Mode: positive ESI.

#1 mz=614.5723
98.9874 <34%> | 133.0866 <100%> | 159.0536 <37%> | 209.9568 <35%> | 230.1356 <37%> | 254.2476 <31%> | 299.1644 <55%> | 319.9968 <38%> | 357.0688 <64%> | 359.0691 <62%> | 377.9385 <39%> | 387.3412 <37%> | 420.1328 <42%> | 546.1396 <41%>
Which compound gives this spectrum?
Tentative composition C37H76NO5+. tR 24.5 min.

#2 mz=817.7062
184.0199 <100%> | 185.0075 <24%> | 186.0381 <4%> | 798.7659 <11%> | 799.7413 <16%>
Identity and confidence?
Tentative composition C47H96N2O6P+. The selected precursor is its M+2 isotope peak. tR 24.5 min.

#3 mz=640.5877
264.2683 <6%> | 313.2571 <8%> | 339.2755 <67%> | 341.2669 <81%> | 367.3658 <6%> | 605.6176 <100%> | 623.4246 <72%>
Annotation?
Tentative composition C39H78NO5+. Much of the strong signal is not assigned to this ion. tR 24.6 min.

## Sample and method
Species: Homo sapiens
MS platform: LTQ Orbitrap Velos
Material: cells
Strain: HEK293T-ACE2
Treatment: mock infection
Title: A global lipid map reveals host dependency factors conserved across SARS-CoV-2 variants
